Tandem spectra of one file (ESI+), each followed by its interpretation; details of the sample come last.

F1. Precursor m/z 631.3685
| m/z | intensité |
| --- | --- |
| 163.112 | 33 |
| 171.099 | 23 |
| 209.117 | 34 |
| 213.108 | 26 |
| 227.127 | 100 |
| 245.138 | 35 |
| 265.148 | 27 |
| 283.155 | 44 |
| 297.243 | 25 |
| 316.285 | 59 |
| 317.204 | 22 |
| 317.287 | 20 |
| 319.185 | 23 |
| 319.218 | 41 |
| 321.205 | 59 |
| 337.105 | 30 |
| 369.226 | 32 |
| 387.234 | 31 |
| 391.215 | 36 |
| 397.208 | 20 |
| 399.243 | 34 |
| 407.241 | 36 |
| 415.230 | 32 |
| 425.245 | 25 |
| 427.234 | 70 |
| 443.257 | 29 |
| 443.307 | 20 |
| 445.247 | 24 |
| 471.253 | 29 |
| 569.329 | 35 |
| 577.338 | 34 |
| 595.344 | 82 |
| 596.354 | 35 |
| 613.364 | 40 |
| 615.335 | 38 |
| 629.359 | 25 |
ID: Precursor loses 2 H2O to 595.344, 3 H2O to 577.338. No formula scored well. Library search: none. RT 3.8 min.

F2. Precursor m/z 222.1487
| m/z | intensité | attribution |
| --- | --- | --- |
| 87.039 | 5 |  |
| 87.057 | 1 |  |
| 129.087 | 1 |  |
| 136.110 | 19 | C9H14N+ loss of C4H6O2 |
| 143.045 | 1 |  |
| 145.065 | 1 | C10H9O+ loss of C3H11NO |
| 148.986 | 1 |  |
| 149.092 | 1 |  |
| 155.973 | 1 |  |
| 159.113 | 1 |  |
| 170.073 | 1 |  |
| 175.073 | 1 |  |
| 178.119 | 1 |  |
| 179.138 | 1 |  |
| 201.042 | 1 |  |
| 203.068 | 1 |  |
| 206.998 | 1 |  |
| 211.053 | 1 |  |
| 222.148 | 100 | C13H20NO2+ precursor |
ID: Best ion formula, uncertain: C13H20NO2+. Confidence 0.78. RT 2.3 min.

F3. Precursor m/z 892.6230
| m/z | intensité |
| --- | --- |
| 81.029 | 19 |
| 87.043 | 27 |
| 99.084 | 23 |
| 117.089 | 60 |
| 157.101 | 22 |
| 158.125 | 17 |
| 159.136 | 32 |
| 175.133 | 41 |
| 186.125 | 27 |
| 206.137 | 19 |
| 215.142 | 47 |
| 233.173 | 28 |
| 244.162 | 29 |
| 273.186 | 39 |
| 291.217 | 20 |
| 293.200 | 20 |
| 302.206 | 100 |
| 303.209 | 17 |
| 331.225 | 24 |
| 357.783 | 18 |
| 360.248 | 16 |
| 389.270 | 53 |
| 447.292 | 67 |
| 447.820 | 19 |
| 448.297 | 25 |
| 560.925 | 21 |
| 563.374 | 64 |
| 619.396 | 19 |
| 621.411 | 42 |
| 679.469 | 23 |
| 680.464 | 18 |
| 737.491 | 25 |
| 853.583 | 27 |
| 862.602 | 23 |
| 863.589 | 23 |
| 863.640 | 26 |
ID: Small ions: 157.101 C12H13+, 87.043 C4H7O2+. No formula scored well. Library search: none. RT 6.7 min.

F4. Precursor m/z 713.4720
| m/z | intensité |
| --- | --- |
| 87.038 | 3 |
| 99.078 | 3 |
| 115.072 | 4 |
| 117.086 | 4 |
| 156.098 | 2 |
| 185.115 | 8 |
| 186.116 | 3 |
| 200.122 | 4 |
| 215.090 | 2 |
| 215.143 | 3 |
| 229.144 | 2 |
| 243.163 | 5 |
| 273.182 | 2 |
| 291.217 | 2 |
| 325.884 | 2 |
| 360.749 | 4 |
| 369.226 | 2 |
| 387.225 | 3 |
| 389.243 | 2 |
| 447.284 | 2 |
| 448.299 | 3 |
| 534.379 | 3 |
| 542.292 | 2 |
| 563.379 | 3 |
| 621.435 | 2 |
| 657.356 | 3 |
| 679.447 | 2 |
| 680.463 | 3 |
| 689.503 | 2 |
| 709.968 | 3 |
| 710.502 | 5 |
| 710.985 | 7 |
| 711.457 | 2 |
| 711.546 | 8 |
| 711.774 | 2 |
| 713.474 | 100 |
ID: Best ion formula, uncertain: C37H71NaO9P+. Another ion of the same compound would help confirm this. RT 6.0 min.

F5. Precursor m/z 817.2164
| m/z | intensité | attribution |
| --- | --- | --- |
| 81.025 | 13 |  |
| 87.038 | 18 |  |
| 117.089 | 20 |  |
| 149.043 | 16 | C5H9O5+ |
| 157.120 | 16 | C9H17O2+ |
| 167.053 | 15 | C5H11O6+ |
| 186.123 | 29 |  |
| 221.084 | 14 |  |
| 225.042 | 24 |  |
| 239.098 | 15 |  |
| 240.096 | 15 |  |
| 285.008 | 17 | C7H9O12+ |
| 299.061 | 25 | C9H15O11+ |
| 301.060 | 19 |  |
| 355.073 | 100 |  |
| 356.072 | 40 |  |
| 359.033 | 24 |  |
| 360.029 | 17 |  |
| 380.236 | 13 |  |
| 402.973 | 14 |  |
| 409.272 | 24 |  |
| 415.030 | 15 |  |
| 422.931 | 13 |  |
| 429.093 | 20 |  |
| 438.294 | 25 |  |
| 496.323 | 18 |  |
| 496.845 | 12 |  |
| 525.342 | 16 |  |
| 525.848 | 24 |  |
| 555.377 | 14 |  |
| 601.898 | 14 |  |
| 612.400 | 14 |  |
| 612.912 | 13 |  |
| 795.559 | 22 |  |
| 807.088 | 16 |  |
| 814.694 | 17 |  |
ID: Best ion formula, uncertain: C38H41O20+. Confidence 0.59. RT 6.8 min.

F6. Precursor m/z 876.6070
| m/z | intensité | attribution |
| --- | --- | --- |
| 87.039 | 25 |  |
| 99.076 | 28 |  |
| 101.094 | 56 | C6H13O+ |
| 115.073 | 26 |  |
| 117.087 | 44 |  |
| 135.100 | 11 | C6H15O3+ |
| 137.103 | 30 |  |
| 157.120 | 36 |  |
| 159.134 | 22 |  |
| 166.126 | 22 |  |
| 175.132 | 79 | C9H19O3+ |
| 176.135 | 15 |  |
| 195.149 | 38 |  |
| 200.120 | 22 |  |
| 204.153 | 54 |  |
| 215.161 | 28 |  |
| 217.102 | 37 |  |
| 224.171 | 22 |  |
| 229.142 | 18 |  |
| 233.176 | 100 |  |
| 262.198 | 30 | C13H28NO4+ |
| 271.207 | 13 | C19H27O+ |
| 287.183 | 29 |  |
| 291.217 | 45 | C15H31O5+ |
| 320.235 | 23 |  |
| 345.227 | 20 |  |
| 346.230 | 14 |  |
| 483.360 | 22 |  |
| 541.395 | 22 |  |
| 599.435 | 16 |  |
| 773.551 | 12 |  |
| 872.669 | 13 |  |
| 873.601 | 67 |  |
| 874.101 | 81 |  |
| 874.609 | 38 |  |
| 875.096 | 12 |  |
ID: Best ion formula, uncertain: C48H88NNaO9P+. Another ion of the same compound would help confirm this. Confidence 0.61. RT 6.9 min.

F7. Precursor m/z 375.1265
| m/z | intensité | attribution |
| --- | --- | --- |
| 83.048 | 2 |  |
| 123.038 | 1 |  |
| 149.059 | 10 | C9H9O2+ |
| 150.068 | 5 |  |
| 151.166 | 1 |  |
| 152.978 | 2 | C4H2NaO5+ |
| 177.005 | 1 |  |
| 181.041 | 2 |  |
| 185.045 | 2 | C8H9O5+ |
| 194.025 | 2 |  |
| 195.064 | 2 |  |
| 196.020 | 1 |  |
| 203.056 | 1 |  |
| 205.082 | 2 | C10H14NaO3+ |
| 214.059 | 1 |  |
| 215.056 | 1 | C9H11O6+ |
| 223.030 | 1 |  |
| 237.041 | 1 |  |
| 246.064 | 2 |  |
| 247.067 | 1 | C6H15O10+ |
| 252.067 | 2 |  |
| 265.098 | 1 |  |
| 276.097 | 1 |  |
| 292.072 | 1 |  |
| 299.099 | 1 | C10H19O10+ loss of C4H5Na |
| 304.078 | 1 |  |
| 313.121 | 4 | C13H22NaO7+ loss of CH2O3 |
| 315.103 | 1 | C12H20NaO8+ loss of C2H4O2 |
| 329.101 | 2 |  |
| 333.102 | 2 |  |
| 340.190 | 1 |  |
| 357.162 | 1 |  |
| 364.003 | 1 |  |
| 365.076 | 2 |  |
| 373.158 | 1 |  |
| 375.126 | 100 | C14H24NaO10+ precursor |
ID: Best ion formula, uncertain: C14H24NaO10+. The call may need more than this one scan. Confidence 0.66. RT 2.0 min.

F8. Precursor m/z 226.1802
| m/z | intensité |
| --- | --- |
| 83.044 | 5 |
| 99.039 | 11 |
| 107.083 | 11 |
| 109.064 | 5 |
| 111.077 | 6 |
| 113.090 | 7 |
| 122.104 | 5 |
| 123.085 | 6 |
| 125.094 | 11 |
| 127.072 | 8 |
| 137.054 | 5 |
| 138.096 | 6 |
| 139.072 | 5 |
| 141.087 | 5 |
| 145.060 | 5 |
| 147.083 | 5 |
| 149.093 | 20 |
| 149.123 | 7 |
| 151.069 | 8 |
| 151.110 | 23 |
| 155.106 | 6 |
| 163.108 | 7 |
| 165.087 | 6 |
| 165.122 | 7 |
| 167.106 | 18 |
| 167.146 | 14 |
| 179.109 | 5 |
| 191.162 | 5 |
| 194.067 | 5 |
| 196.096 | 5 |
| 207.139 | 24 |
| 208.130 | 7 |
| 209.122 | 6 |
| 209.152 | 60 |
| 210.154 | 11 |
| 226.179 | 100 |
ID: Best ion formula, uncertain: C13H24NO2+. RT 2.6 min.

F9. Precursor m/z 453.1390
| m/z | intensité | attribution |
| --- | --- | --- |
| 123.041 | 16 |  |
| 139.036 | 43 |  |
| 147.042 | 15 |  |
| 148.054 | 4 |  |
| 150.063 | 5 |  |
| 152.038 | 7 |  |
| 163.058 | 5 | C6H11O5+ |
| 165.048 | 8 |  |
| 166.055 | 9 |  |
| 207.062 | 5 |  |
| 234.977 | 6 |  |
| 239.087 | 9 | C19H11+ |
| 251.030 | 5 |  |
| 251.090 | 5 | C13H15O5+ |
| 253.107 | 6 | C13H17O5+ |
| 265.054 | 7 | C9H13O9+ |
| 267.082 | 4 |  |
| 274.066 | 4 |  |
| 289.071 | 5 | C15H13O6+ |
| 291.049 | 5 | C14H11O7+ |
| 291.085 | 100 | C15H15O6+ |
| 291.126 | 9 |  |
| 292.092 | 7 |  |
| 303.085 | 14 | C16H15O6+ |
| 304.085 | 6 |  |
| 305.088 | 6 | C12H17O9+ |
| 308.097 | 8 |  |
| 337.114 | 6 | C13H21O10+ |
| 338.096 | 5 |  |
| 347.080 | 5 |  |
| 349.113 | 6 | C14H21O10+ |
| 362.164 | 6 |  |
| 370.161 | 5 |  |
| 372.128 | 7 |  |
| 419.140 | 5 |  |
| 426.137 | 5 |  |
ID: Ion C21H25O11+, likely [M+H]+ of C21H24O11; structure open. Confidence 0.84. RT 2.0 min.
Candidates for C21H24O11 [M+H]+, with the chance of each: Catechin 7-O-glucopyranoside, OCC1OC(Oc2cc(O)c3c(c2)OC(c2ccc(O)c(O)c2)C(O)C3)C(O)C(O)C1O: 20%; Catechin-5-O-glucoside, OCC1OC(Oc2cc(O)cc3c2CC(O)C(c2ccc(O)c(O)c2)O3)C(O)C(O)C1O: 18%; Catechin 3-O-glucose, OCC1OC(OC2Cc3c(O)cc(O)cc3OC2c2ccc(O)c(O)c2)C(O)C(O)C1O: 6%; OCC1OC(Oc2cc(O)c3c(c2)OC(c2cc(O)cc(O)c2)C(O)C3)C(O)C(O)C1O: 4%; not listed: 52%

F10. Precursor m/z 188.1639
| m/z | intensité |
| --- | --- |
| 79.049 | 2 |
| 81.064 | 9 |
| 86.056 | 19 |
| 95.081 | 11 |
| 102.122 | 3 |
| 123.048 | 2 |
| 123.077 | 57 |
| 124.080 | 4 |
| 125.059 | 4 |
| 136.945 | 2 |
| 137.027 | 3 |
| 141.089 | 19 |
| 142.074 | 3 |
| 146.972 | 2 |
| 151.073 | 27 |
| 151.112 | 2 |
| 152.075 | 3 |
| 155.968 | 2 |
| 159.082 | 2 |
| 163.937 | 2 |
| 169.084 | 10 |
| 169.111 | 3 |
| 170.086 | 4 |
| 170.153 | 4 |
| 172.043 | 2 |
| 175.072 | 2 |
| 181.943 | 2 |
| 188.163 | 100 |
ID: Best ion formula, uncertain: C10H22NO2+. The call may need more than this one scan. RT 2.4 min.

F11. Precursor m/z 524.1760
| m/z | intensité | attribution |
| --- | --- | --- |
| 151.037 | 7 | C8H7O3+ |
| 303.087 | 100 | C16H15O6+ |
| 304.089 | 22 |  |
| 337.110 | 3 |  |
| 435.126 | 15 | C21H23O10+ loss of C3H7NO2 |
ID: Ion C24H30NO12+, likely [M+NH4]+ of C24H26O12; structure open. Confidence 0.86. RT 2.1 min.

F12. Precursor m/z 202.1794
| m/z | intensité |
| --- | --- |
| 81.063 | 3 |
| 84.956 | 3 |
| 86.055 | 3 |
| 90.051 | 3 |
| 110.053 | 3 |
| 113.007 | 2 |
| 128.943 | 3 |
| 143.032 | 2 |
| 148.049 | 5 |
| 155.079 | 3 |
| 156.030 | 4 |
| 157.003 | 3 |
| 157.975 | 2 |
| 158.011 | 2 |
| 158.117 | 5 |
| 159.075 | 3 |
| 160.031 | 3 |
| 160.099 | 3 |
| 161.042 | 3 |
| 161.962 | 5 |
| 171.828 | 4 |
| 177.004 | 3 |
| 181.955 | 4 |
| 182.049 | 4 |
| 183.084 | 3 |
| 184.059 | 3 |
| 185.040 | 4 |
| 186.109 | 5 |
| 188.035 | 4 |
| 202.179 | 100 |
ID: Best ion formula, uncertain: C11H24NO2+. This scan alone may not settle the call. RT 0.3 min.

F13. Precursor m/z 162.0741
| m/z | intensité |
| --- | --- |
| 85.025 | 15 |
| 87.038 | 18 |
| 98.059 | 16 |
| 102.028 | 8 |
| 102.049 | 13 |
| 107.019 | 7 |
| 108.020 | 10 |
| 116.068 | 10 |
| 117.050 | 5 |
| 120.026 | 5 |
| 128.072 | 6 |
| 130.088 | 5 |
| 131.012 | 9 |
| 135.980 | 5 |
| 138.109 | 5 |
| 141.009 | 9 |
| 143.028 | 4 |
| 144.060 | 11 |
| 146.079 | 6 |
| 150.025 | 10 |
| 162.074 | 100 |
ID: Best ion formula, uncertain: C6H12NO4+. This scan alone may not settle the call. RT 0.3 min.

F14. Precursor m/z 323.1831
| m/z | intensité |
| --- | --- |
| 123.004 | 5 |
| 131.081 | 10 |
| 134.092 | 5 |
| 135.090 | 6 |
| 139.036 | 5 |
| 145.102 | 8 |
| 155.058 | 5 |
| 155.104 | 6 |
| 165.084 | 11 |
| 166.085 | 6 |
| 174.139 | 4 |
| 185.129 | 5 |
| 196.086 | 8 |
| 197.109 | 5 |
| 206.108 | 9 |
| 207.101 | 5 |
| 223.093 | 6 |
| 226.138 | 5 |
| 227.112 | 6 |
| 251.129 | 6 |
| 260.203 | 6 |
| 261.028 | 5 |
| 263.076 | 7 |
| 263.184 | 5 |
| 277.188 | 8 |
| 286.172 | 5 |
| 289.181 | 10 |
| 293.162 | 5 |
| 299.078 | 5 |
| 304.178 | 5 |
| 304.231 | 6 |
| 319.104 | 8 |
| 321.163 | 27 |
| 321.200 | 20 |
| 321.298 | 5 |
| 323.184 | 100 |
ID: Best ion formula, uncertain: C18H27O5+. The call may need more than this one scan. RT 3.8 min.

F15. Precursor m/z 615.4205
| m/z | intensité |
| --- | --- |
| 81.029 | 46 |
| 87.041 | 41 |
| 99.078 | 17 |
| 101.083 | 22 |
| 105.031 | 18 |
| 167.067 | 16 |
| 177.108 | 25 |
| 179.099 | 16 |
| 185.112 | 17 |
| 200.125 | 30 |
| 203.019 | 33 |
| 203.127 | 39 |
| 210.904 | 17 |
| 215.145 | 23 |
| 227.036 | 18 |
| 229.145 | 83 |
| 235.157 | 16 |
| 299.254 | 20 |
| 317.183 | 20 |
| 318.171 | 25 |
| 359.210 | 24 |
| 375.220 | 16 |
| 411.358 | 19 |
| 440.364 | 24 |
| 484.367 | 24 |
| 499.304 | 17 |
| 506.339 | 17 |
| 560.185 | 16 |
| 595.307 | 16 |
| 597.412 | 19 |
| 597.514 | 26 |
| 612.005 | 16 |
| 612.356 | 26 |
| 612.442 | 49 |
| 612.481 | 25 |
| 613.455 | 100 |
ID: Precursor loses H2O to 597.412. No formula scored well. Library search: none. RT 5.6 min.

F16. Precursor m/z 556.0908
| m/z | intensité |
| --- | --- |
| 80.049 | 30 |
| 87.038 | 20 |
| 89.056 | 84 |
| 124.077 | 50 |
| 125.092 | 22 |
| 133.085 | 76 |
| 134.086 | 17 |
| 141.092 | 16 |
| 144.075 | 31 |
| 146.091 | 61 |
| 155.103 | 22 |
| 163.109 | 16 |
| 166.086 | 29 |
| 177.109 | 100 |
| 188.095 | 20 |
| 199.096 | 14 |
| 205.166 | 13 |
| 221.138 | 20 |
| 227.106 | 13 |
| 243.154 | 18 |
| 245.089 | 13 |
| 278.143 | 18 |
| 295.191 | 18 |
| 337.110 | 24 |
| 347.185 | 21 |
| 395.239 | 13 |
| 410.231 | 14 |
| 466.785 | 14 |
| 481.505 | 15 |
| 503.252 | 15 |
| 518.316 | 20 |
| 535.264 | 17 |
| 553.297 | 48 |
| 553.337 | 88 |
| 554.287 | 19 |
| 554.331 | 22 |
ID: Small ions: 144.075 C5H10N3O2+, 141.092 C8H13O2+. No formula scored well. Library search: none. RT 3.3 min.

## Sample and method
Species: Homo sapiens
Acquired on: maXis
Study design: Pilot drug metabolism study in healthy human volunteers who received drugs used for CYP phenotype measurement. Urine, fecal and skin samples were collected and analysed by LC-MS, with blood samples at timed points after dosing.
This injection: clinical group: healthy; material: skin
Title: DrugMetabolism
Accession: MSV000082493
